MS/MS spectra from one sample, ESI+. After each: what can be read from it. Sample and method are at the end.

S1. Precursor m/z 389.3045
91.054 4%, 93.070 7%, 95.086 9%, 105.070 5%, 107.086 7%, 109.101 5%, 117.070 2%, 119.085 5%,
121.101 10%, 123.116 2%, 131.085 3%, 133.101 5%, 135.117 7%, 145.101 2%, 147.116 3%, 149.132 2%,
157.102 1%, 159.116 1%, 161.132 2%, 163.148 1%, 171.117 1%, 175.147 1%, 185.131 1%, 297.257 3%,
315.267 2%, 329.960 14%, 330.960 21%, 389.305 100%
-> The ion is C25H41O3+. Retention 64.0 min.
Peak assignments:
  91.054: C7H7+
  93.070: C7H9+
  95.086: C7H11+
  105.070: C8H9+
  107.086: C8H11+
  109.101: C8H13+
  117.070: C9H9+
  119.085: C9H11+
  121.101: C9H13+
  123.116: C9H15+
  131.085: C10H11+
  133.101: C10H13+
  135.117: C10H15+
  145.101: C11H13+
  147.116: C11H15+
  149.132: C11H17+
  159.116: C12H15+
  161.132: C12H17+
  163.148: C12H19+
  171.117: C13H15+
  175.147: C13H19+
  185.131: C14H17+
  297.257: C22H33+ (C3H8O3 lost)
  315.267: C22H35O+ (C3H6O2 lost)
  389.305: precursor

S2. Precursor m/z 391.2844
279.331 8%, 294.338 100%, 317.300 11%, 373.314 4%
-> Ion formula probably C24H39O4+. A better scan would help confirm this. Much of the strong signal is not assigned to this ion. Retention 62.2 min.

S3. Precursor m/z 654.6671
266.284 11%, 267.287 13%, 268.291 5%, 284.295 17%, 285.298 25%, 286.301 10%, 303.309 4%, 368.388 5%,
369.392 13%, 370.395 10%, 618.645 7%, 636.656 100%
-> The ion is C42H86NO3+. What was isolated is the M+2 isotope of that ion. Retention 65.3 min.

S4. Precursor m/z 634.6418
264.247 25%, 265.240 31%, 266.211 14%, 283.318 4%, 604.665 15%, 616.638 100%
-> Ion formula probably C42H82NO2+. What was isolated is the M+2 isotope of that ion. Retention 64.6 min.

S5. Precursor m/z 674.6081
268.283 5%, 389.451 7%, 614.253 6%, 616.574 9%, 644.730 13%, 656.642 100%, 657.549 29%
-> Ion formula probably C43H80NO4+. A better scan would help confirm this. Much of the strong signal is not assigned to this ion. Retention 63.9 min.

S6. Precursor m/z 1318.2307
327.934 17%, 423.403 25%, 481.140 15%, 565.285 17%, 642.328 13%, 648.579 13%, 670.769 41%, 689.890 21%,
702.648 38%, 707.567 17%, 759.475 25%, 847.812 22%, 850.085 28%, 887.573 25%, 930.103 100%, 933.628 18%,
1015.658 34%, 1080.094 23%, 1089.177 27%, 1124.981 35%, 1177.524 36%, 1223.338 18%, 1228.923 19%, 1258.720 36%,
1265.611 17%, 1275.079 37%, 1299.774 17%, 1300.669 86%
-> Ion formula probably C84H162N2NaO6+. This ion alone may not settle the call. Much of the strong signal is not assigned to this ion. Retention 62.7 min.

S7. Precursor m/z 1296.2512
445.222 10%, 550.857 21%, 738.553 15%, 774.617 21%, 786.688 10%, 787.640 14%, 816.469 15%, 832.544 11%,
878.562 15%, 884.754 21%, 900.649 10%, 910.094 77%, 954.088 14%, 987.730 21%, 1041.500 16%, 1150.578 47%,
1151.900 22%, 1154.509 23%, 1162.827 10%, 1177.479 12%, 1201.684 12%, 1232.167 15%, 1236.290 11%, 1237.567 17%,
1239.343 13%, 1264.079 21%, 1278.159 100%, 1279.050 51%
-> Ion formula probably C84H163N2O6+. This ion alone may not settle the call. Much of the strong signal is not assigned to this ion. Retention 62.7 min.

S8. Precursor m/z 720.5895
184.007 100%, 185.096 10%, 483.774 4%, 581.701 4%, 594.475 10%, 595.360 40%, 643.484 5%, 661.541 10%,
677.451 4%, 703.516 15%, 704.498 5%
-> Ion formula probably C40H83NO7P+. A better scan would help confirm this. Retention 66.6 min.

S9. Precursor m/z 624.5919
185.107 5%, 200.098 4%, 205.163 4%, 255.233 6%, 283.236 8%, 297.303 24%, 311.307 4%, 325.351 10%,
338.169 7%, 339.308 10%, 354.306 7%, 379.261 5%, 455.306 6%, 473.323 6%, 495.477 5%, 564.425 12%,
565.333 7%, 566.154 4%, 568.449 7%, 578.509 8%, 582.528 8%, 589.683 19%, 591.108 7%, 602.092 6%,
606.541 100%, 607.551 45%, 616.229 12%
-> Ion formula probably C39H78NO4+. Retention 63.0 min.

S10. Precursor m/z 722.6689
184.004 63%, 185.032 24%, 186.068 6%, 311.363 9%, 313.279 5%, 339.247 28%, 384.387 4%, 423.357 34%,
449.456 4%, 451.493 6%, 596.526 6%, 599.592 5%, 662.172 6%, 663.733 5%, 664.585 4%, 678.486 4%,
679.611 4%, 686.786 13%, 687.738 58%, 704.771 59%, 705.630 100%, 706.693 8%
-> The ion is C45H88NO5+. A better scan would help confirm this. Retention 66.1 min.

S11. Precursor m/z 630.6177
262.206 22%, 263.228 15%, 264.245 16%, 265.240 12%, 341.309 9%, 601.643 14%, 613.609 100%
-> The ion is C42H80NO2+. A better scan would help confirm this. Retention 63.1 min.

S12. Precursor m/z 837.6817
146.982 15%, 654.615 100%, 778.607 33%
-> Likely the lipid SM 42:1;O2 (C47H95N2O6P, [M+Na]+). Retention 64.5 min.
Peak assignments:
  146.982: C2H5NaO4P+
  778.607: C44H86NNaO6P+ (C3H9N lost)

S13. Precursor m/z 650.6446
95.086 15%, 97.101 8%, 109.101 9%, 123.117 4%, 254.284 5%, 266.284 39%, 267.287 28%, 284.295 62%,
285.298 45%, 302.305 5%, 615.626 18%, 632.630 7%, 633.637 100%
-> The ion is C42H84NO3+. Retention 63.3 min.

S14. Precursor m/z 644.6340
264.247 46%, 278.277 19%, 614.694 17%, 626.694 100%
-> The ion is C43H82NO2+. A better scan would help confirm this. Much of the strong signal is not assigned to this ion. Retention 63.7 min.

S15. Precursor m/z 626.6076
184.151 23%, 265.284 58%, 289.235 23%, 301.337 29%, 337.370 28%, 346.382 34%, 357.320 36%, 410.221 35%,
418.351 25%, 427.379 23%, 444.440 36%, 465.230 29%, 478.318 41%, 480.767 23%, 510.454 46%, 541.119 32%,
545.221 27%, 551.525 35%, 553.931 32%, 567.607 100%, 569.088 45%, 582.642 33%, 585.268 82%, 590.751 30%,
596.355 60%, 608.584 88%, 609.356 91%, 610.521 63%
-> Ion formula probably C39H80NO4+. Retention 64.4 min.

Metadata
Sample origin: Homo sapiens
Instrument: LTQ Orbitrap Velos
Study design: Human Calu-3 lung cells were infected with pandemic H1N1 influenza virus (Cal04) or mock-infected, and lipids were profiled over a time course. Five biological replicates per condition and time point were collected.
Extract: MPLEx chloroform/methanol, organic phase (lipids)
Method: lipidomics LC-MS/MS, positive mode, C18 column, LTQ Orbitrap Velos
Strain: Calu-3
Treatment: mock infection
Time: 7 h
Material: cultured lung cells, lipid extract
Data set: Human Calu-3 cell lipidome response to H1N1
